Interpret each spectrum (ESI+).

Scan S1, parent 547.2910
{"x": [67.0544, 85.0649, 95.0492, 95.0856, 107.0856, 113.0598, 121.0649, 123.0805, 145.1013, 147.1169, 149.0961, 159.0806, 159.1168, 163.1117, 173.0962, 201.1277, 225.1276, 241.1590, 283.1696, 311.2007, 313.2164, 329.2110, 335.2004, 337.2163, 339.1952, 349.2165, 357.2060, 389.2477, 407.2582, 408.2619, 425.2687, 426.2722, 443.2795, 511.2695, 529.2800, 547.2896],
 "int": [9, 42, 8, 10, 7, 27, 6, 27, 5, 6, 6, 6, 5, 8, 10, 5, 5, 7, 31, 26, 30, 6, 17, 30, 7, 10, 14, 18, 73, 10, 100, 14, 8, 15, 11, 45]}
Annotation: Best ion formula, uncertain: C30H43O9+. (p = 0.59). Retention time: 289 s.
Fragment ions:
  547.2896: C30H43O9+ (precursor)
  529.2800: C30H41O8+ (H2O lost)
  511.2695: C30H39O7+ (2 H2O lost)
  443.2795: C27H39O5+
  425.2687: C27H37O4+
  407.2582: C27H35O3+
  389.2477: C27H33O2+
  357.2060: C22H29O4+
  349.2165: C24H29O2+
  339.1952: C22H27O3+
  337.2163: C23H29O2+
  335.2004: C23H27O2+
  329.2110: C21H29O3+
  313.2164: C21H29O2+
  311.2007: C21H27O2+
  283.1696: C19H23O2+
  241.1590: C17H21O+
  225.1276: C16H17O+
  201.1277: C14H17O+
  173.0962: C12H13O+
  163.1117: C11H15O+
  159.1168: C12H15+
  159.0806: C11H11O+
  149.0961: C10H13O+
  147.1169: C11H15+
  145.1013: C11H13+
  123.0805: C8H11O+
  121.0649: C8H9O+
  113.0598: C6H9O2+
  107.0856: C8H11+
  95.0856: C7H11+
  95.0492: C6H7O+
  85.0649: C5H9O+
  67.0544: C5H7+

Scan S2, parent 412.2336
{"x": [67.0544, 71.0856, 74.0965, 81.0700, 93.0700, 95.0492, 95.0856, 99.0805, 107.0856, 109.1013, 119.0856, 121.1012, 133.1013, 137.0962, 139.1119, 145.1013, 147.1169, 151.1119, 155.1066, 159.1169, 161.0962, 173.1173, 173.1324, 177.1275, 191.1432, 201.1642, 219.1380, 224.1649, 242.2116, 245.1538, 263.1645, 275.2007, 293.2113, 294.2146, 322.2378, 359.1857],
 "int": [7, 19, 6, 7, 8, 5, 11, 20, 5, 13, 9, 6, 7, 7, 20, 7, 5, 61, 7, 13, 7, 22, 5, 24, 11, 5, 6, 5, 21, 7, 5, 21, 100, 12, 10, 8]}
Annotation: Best ion formula, uncertain: C21H34NO7+. A better scan would help confirm this. (p = 0.88). Retention time: 291 s.
Fragment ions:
  359.1857: C21H27O5+ (2 H2O + NH3 lost)
  322.2378: C19H32NO3+ (C2H2O4 lost)
  293.2113: C18H29O3+
  275.2007: C18H27O2+
  263.1645: C16H23O3+
  245.1538: C16H21O2+
  242.2116: C14H28NO2+
  224.1649: C13H22NO2+
  219.1380: C14H19O2+
  201.1642: C15H21+
  191.1432: C13H19O+
  177.1275: C12H17O+
  173.1324: C13H17+
  173.1173: C9H17O3+
  161.0962: C11H13O+
  159.1169: C12H15+
  155.1066: C9H15O2+
  151.1119: C10H15O+
  147.1169: C11H15+
  145.1013: C11H13+
  139.1119: C9H15O+
  137.0962: C9H13O+
  119.0856: C9H11+
  109.1013: C8H13+
  107.0856: C8H11+
  99.0805: C6H11O+
  95.0856: C7H11+
  95.0492: C6H7O+
  93.0700: C7H9+
  81.0700: C6H9+
  71.0856: C5H11+
  67.0544: C5H7+

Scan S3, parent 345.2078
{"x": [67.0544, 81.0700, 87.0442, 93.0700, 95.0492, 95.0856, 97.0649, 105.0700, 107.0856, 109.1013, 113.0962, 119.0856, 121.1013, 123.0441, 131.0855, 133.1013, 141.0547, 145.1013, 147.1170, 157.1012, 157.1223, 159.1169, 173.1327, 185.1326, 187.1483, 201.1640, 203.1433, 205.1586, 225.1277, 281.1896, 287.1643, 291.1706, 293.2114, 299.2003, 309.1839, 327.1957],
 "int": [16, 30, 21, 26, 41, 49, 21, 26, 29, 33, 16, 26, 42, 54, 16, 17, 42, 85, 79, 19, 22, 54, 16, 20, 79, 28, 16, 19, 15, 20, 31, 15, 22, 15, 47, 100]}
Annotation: Low-mass fragments fit 173.1327 C13H17+, 159.1169 C12H15+, 157.1223 C9H17O2+, 157.1012 C12H13+, 147.1170 C11H15+, 145.1013 C11H13+, 141.0547 C7H9O3+, 131.0855 C10H11+, 123.0441 C7H7O2+, 119.0856 C9H11+, 113.0962 C7H13O+, 109.1013 C8H13+, 107.0856 C8H11+, 105.0700 C8H9+, 97.0649 C6H9O+, 95.0856 C7H11+, 95.0492 C6H7O+, 93.0700 C7H9+, 87.0442 C4H7O2+, 81.0700 C6H9+, 67.0544 C5H7+. Retention time: 296 s.

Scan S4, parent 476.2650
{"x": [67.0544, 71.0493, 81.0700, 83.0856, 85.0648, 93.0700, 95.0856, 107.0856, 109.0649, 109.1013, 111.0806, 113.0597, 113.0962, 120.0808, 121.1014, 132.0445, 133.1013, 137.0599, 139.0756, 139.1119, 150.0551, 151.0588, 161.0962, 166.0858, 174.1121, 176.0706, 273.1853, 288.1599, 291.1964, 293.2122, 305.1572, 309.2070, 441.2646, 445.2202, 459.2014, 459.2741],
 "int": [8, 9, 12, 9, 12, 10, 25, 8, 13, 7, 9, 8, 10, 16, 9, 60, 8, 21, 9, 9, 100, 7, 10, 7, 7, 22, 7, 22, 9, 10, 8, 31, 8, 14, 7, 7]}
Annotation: Best ion formula, uncertain: C26H38NO7+. A better scan would help confirm this. (p = 0.75). Retention time: 297 s.
Fragment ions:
  309.2070: C18H29O4+
  293.2122: C18H29O3+
  291.1964: C18H27O3+
  288.1599: C17H22NO3+
  273.1853: C18H25O2+
  176.0706: C10H10NO2+
  174.1121: C8H16NO3+
  166.0858: C9H12NO2+
  161.0962: C11H13O+
  150.0551: C8H8NO2+
  139.1119: C9H15O+
  139.0756: C8H11O2+
  137.0599: C8H9O2+
  113.0962: C7H13O+
  113.0597: C6H9O2+
  111.0806: C7H11O+
  109.1013: C8H13+
  109.0649: C7H9O+
  107.0856: C8H11+
  95.0856: C7H11+
  93.0700: C7H9+
  85.0648: C5H9O+
  83.0856: C6H11+
  81.0700: C6H9+
  71.0493: C4H7O+
  67.0544: C5H7+

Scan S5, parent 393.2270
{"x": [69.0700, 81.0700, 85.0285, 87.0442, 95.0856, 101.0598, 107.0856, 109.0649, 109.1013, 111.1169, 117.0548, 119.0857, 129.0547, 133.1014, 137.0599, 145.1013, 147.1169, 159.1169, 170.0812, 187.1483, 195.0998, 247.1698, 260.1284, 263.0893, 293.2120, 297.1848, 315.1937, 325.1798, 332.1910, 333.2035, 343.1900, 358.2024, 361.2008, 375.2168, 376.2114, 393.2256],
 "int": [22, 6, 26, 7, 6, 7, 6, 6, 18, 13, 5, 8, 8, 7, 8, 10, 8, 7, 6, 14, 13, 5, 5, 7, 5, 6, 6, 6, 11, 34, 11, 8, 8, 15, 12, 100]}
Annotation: Likely formula C22H32O6 ([M+H]+, ion C22H33O6+). (p = 0.78). Retention time: 297 s.
Fragment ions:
  393.2256: C22H33O6+ (precursor)
  375.2168: C22H31O5+ (H2O lost)
  361.2008: C21H29O5+ (CH4O lost)
  343.1900: C21H27O4+ (CH6O2 lost)
  325.1798: C21H25O3+ (CH8O3 lost)
  297.1848: C20H25O2+ (C2H8O4 lost)
  293.2120: C18H29O3+
  247.1698: C16H23O2+
  187.1483: C14H19+
  159.1169: C12H15+
  147.1169: C11H15+
  145.1013: C11H13+
  137.0599: C8H9O2+
  129.0547: C6H9O3+
  119.0857: C9H11+
  117.0548: C5H9O3+
  111.1169: C8H15+
  109.1013: C8H13+
  109.0649: C7H9O+
  107.0856: C8H11+
  101.0598: C5H9O2+
  95.0856: C7H11+
  87.0442: C4H7O2+
  85.0285: C4H5O2+
  81.0700: C6H9+
  69.0700: C5H9+

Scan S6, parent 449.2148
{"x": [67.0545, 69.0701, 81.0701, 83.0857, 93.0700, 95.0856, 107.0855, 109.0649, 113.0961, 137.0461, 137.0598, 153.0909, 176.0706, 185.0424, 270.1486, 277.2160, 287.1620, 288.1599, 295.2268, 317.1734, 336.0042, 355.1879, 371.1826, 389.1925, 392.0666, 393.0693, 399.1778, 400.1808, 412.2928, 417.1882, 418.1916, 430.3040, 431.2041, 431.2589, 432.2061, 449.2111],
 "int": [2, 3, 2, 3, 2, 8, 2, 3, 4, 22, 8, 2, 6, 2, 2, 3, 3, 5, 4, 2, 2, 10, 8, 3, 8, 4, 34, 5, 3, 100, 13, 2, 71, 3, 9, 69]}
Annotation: Losses from the precursor: H2O to 431.2041, CH4O to 417.1882. Ranked ion formulas (unconfirmed): C20H29N6O6+ (77% of fragment height). If right, neutral C20H28N6O6, [M+H]+. If C20H29N6O6+: peaks explained: 431.2041 C20H27N6O5+, 417.1882 C19H25N6O5+, 399.1778 C19H23N6O4+, 371.1826 C18H23N6O3+, 355.1879 C18H23N6O2+, 288.1599 C17H22NO3+, 176.0706 C10H10NO2+, 137.0598 C8H9O2+, 137.0461 C5H5N4O+, 95.0856 C7H11+. Retention time: 301 s.

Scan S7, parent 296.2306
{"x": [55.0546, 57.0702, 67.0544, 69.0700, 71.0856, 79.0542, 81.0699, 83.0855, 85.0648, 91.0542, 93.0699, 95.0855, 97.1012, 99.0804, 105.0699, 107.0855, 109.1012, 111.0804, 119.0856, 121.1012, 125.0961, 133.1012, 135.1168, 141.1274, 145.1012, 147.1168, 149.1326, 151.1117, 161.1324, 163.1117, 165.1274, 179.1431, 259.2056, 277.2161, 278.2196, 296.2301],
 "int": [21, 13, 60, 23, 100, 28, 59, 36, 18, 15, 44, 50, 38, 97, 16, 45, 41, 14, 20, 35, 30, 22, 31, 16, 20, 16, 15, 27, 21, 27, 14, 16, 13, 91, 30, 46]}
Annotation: Composition C18H31O3+; not identified further. What was isolated is the M+1 isotope of that ion. (p = 0.98). Retention time: 301 s.

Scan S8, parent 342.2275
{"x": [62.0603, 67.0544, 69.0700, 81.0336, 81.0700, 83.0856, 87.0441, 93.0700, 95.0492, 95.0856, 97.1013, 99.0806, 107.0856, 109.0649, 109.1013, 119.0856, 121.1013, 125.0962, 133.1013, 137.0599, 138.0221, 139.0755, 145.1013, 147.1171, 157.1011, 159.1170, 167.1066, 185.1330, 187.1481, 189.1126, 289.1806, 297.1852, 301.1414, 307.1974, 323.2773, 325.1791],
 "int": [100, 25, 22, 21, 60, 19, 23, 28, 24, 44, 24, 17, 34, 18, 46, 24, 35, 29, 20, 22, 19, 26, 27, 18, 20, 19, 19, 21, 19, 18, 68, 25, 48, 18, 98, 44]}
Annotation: Best ion formula, uncertain: C18H32NO5+. (p = 0.77). Retention time: 301 s.
Fragment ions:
  289.1806: C18H25O3+ (2 H2O + NH3 lost)
  189.1126: C9H17O4+
  187.1481: C14H19+
  185.1330: C14H17+
  167.1066: C10H15O2+
  159.1170: C12H15+
  157.1011: C12H13+
  147.1171: C11H15+
  145.1013: C11H13+
  139.0755: C8H11O2+
  137.0599: C8H9O2+
  125.0962: C8H13O+
  119.0856: C9H11+
  109.1013: C8H13+
  109.0649: C7H9O+
  107.0856: C8H11+
  99.0806: C6H11O+
  97.1013: C7H13+
  95.0856: C7H11+
  95.0492: C6H7O+
  93.0700: C7H9+
  87.0441: C4H7O2+
  83.0856: C6H11+
  81.0700: C6H9+
  81.0336: C5H5O+
  69.0700: C5H9+
  67.0544: C5H7+

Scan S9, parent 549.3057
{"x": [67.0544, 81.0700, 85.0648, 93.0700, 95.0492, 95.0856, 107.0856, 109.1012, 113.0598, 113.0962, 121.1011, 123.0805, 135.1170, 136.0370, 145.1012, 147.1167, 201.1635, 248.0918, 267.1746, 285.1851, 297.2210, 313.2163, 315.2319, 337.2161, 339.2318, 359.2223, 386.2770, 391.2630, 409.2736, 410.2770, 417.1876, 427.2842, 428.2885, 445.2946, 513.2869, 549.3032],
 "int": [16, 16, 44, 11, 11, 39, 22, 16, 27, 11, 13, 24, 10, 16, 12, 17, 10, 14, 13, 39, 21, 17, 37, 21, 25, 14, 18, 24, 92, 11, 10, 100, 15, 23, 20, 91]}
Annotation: Likely formula C30H44O9 ([M+H]+, ion C30H45O9+). (p = 0.78). Retention time: 303 s.
Fragment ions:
  549.3032: C30H45O9+ (precursor)
  445.2946: C27H41O5+
  427.2842: C27H39O4+
  409.2736: C27H37O3+
  391.2630: C27H35O2+
  359.2223: C22H31O4+
  339.2318: C23H31O2+
  337.2161: C23H29O2+
  315.2319: C21H31O2+
  313.2163: C21H29O2+
  297.2210: C21H29O+
  285.1851: C19H25O2+
  267.1746: C19H23O+
  201.1635: C15H21+
  147.1167: C11H15+
  145.1012: C11H13+
  135.1170: C10H15+
  123.0805: C8H11O+
  113.0962: C7H13O+
  113.0598: C6H9O2+
  109.1012: C8H13+
  107.0856: C8H11+
  95.0856: C7H11+
  95.0492: C6H7O+
  93.0700: C7H9+
  85.0648: C5H9O+
  81.0700: C6H9+
  67.0544: C5H7+

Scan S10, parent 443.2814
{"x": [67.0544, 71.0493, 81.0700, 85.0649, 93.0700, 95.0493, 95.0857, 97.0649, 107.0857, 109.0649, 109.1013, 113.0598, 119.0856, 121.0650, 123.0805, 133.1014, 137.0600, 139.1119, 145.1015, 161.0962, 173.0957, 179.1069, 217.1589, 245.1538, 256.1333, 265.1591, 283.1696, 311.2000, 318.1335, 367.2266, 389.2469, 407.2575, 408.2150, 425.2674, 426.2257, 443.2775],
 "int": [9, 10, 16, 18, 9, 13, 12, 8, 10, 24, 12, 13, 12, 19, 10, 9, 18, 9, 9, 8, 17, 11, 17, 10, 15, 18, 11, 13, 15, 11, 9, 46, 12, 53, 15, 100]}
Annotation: Best ion formula, uncertain: C27H39O5+. A better scan would help confirm this. (p = 0.59). Retention time: 306 s.
Fragment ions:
  443.2775: C27H39O5+ (precursor)
  425.2674: C27H37O4+ (H2O lost)
  407.2575: C27H35O3+ (2 H2O lost)
  389.2469: C27H33O2+ (3 H2O lost)
  367.2266: C24H31O3+ (C3H8O2 lost)
  311.2000: C21H27O2+
  283.1696: C19H23O2+
  265.1591: C19H21O+
  245.1538: C16H21O2+
  217.1589: C15H21O+
  179.1069: C11H15O2+
  173.0957: C12H13O+
  161.0962: C11H13O+
  145.1015: C11H13+
  139.1119: C9H15O+
  137.0600: C8H9O2+
  123.0805: C8H11O+
  121.0650: C8H9O+
  119.0856: C9H11+
  113.0598: C6H9O2+
  109.1013: C8H13+
  109.0649: C7H9O+
  107.0857: C8H11+
  97.0649: C6H9O+
  95.0857: C7H11+
  95.0493: C6H7O+
  93.0700: C7H9+
  85.0649: C5H9O+
  81.0700: C6H9+
  71.0493: C4H7O+
  67.0544: C5H7+

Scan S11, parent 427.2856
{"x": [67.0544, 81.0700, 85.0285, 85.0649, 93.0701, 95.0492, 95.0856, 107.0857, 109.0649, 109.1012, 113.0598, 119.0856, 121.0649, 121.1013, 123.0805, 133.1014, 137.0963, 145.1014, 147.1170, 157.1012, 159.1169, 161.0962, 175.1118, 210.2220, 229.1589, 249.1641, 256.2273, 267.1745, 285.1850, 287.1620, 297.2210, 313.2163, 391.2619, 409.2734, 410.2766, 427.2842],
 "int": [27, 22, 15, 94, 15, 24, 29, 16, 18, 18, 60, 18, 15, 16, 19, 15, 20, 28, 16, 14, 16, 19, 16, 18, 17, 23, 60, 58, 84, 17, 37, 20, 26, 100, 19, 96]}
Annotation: Low-mass fragments fit 159.1169 C12H15+, 157.1012 C12H13+, 147.1170 C11H15+, 145.1014 C11H13+, 137.0963 C9H13O+, 123.0805 C8H11O+, 121.0649 C8H9O+, 119.0856 C9H11+, 113.0598 C6H9O2+, 109.1012 C8H13+, 109.0649 C7H9O+, 107.0857 C8H11+, 95.0856 C7H11+, 95.0492 C6H7O+, 93.0701 C7H9+, 85.0649 C5H9O+, 85.0285 C4H5O2+, 81.0700 C6H9+, 67.0544 C5H7+. Retention time: 306 s.

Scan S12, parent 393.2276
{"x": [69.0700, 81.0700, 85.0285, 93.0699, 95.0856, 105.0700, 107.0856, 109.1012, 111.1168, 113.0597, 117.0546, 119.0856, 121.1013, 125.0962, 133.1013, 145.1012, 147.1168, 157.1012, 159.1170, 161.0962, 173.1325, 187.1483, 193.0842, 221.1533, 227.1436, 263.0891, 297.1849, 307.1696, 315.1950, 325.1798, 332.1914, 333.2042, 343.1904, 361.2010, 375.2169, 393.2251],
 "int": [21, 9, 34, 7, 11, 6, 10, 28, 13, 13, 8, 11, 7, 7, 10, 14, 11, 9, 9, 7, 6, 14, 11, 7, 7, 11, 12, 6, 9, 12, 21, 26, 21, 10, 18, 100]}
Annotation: Likely formula C22H32O6 ([M+H]+, ion C22H33O6+). (p = 0.83). Retention time: 308 s.
Fragment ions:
  393.2251: C22H33O6+ (precursor)
  375.2169: C22H31O5+ (H2O lost)
  361.2010: C21H29O5+ (CH4O lost)
  343.1904: C21H27O4+ (CH6O2 lost)
  325.1798: C21H25O3+ (CH8O3 lost)
  315.1950: C20H27O3+ (C2H6O3 lost)
  307.1696: C21H23O2+ (CH10O4 lost)
  297.1849: C20H25O2+ (C2H8O4 lost)
  227.1436: C16H19O+
  221.1533: C14H21O2+
  187.1483: C14H19+
  173.1325: C13H17+
  161.0962: C11H13O+
  159.1170: C12H15+
  157.1012: C12H13+
  147.1168: C11H15+
  145.1012: C11H13+
  125.0962: C8H13O+
  119.0856: C9H11+
  117.0546: C5H9O3+
  113.0597: C6H9O2+
  111.1168: C8H15+
  109.1012: C8H13+
  107.0856: C8H11+
  105.0700: C8H9+
  95.0856: C7H11+
  93.0699: C7H9+
  85.0285: C4H5O2+
  81.0700: C6H9+
  69.0700: C5H9+

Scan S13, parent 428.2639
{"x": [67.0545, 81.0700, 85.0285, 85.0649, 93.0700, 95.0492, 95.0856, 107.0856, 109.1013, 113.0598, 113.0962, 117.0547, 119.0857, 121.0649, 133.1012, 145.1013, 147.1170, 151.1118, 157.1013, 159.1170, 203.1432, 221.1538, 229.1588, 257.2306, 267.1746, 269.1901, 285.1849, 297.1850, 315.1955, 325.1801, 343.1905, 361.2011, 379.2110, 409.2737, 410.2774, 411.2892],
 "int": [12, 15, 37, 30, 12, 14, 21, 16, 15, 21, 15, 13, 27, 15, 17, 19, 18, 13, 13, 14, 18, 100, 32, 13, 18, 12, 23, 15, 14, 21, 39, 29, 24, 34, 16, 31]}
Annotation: Likely formula C22H34O7 ([M+NH4]+, ion C22H38NO7+). A better scan would help confirm this. (p = 0.89). Retention time: 308 s.
Fragment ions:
  379.2110: C21H31O6+ (CH7NO lost)
  361.2011: C21H29O5+ (CH9NO2 lost)
  343.1905: C21H27O4+ (CH11NO3 lost)
  325.1801: C21H25O3+
  315.1955: C20H27O3+
  297.1850: C20H25O2+
  285.1849: C19H25O2+
  269.1901: C19H25O+
  267.1746: C19H23O+
  229.1588: C16H21O+
  221.1538: C14H21O2+
  203.1432: C14H19O+
  159.1170: C12H15+
  157.1013: C12H13+
  151.1118: C10H15O+
  147.1170: C11H15+
  145.1013: C11H13+
  121.0649: C8H9O+
  119.0857: C9H11+
  117.0547: C5H9O3+
  113.0962: C7H13O+
  113.0598: C6H9O2+
  109.1013: C8H13+
  107.0856: C8H11+
  95.0856: C7H11+
  95.0492: C6H7O+
  93.0700: C7H9+
  85.0649: C5H9O+
  85.0285: C4H5O2+
  81.0700: C6H9+
  67.0545: C5H7+

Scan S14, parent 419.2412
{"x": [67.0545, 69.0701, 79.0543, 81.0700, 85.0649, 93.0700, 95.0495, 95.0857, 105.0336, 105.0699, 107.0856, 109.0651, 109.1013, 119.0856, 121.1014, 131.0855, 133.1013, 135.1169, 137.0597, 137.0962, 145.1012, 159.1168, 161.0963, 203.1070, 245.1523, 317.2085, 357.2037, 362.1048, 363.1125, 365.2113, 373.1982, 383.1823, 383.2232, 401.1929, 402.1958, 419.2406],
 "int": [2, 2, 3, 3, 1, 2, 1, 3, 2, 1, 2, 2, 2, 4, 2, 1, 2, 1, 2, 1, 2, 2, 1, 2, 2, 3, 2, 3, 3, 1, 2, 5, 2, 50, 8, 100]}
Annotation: Likely formula C22H36O6 ([M+Na]+, ion C22H36NaO6+). Retention time: 309 s.

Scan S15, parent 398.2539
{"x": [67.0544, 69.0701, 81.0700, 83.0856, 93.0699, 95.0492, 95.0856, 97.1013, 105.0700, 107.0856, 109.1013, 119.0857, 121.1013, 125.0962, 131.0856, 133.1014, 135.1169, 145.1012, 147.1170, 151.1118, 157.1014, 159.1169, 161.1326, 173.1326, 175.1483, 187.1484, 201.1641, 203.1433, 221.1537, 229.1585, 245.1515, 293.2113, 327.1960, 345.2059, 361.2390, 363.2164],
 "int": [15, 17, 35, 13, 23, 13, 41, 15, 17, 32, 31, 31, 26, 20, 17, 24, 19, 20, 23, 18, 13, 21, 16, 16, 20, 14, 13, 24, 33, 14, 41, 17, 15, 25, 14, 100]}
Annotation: Likely formula C21H32O6 ([M+NH4]+, ion C21H36NO6+). (p = 0.90). Retention time: 310 s.
Fragment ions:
  363.2164: C21H31O5+ (H2O + NH3 lost)
  345.2059: C21H29O4+ (2 H2O + NH3 lost)
  327.1960: C21H27O3+ (H9NO3 lost)
  293.2113: C18H29O3+
  221.1537: C14H21O2+
  203.1433: C14H19O+
  201.1641: C15H21+
  187.1484: C14H19+
  175.1483: C13H19+
  173.1326: C13H17+
  161.1326: C12H17+
  159.1169: C12H15+
  157.1014: C12H13+
  151.1118: C10H15O+
  147.1170: C11H15+
  145.1012: C11H13+
  135.1169: C10H15+
  131.0856: C10H11+
  125.0962: C8H13O+
  119.0857: C9H11+
  109.1013: C8H13+
  107.0856: C8H11+
  105.0700: C8H9+
  97.1013: C7H13+
  95.0856: C7H11+
  95.0492: C6H7O+
  93.0699: C7H9+
  83.0856: C6H11+
  81.0700: C6H9+
  69.0701: C5H9+
  67.0544: C5H7+

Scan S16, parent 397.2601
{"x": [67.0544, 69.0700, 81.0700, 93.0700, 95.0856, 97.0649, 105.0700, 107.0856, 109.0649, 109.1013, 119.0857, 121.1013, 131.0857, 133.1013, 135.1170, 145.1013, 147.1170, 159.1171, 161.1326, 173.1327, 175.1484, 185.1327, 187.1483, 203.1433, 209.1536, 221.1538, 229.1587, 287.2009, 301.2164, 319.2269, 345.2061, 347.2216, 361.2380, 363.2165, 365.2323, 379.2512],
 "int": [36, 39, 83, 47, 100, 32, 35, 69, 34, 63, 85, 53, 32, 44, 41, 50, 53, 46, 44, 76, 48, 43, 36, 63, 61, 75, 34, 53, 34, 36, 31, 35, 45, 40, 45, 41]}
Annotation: Best ion formula, uncertain: C22H37O6+. A better scan would help confirm this. (p = 0.74). Retention time: 312 s.
Fragment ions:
  365.2323: C21H33O5+ (CH4O lost)
  363.2165: C21H31O5+ (CH6O lost)
  361.2380: C22H33O4+ (2 H2O lost)
  347.2216: C21H31O4+ (CH6O2 lost)
  345.2061: C21H29O4+ (CH8O2 lost)
  319.2269: C20H31O3+ (C2H6O3 lost)
  301.2164: C20H29O2+ (C2H8O4 lost)
  287.2009: C19H27O2+
  221.1538: C14H21O2+
  209.1536: C13H21O2+
  203.1433: C14H19O+
  187.1483: C14H19+
  185.1327: C14H17+
  175.1484: C13H19+
  173.1327: C13H17+
  161.1326: C12H17+
  159.1171: C12H15+
  147.1170: C11H15+
  145.1013: C11H13+
  135.1170: C10H15+
  131.0857: C10H11+
  119.0857: C9H11+
  109.1013: C8H13+
  109.0649: C7H9O+
  107.0856: C8H11+
  105.0700: C8H9+
  97.0649: C6H9O+
  95.0856: C7H11+
  93.0700: C7H9+
  81.0700: C6H9+
  69.0700: C5H9+
  67.0544: C5H7+

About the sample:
Sample origin: Alternaria
Instrument: Q Exactive
Preparation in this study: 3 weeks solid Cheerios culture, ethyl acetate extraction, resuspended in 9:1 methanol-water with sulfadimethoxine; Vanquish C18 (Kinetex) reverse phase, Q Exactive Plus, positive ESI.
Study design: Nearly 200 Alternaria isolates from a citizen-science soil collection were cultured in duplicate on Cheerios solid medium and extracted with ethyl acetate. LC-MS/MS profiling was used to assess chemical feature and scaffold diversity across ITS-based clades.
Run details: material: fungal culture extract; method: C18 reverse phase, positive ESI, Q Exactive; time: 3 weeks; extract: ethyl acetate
Dataset: Chemical and Genetic Fungal Diversity
Tags: LCMS, ALTERNARIA
Accession: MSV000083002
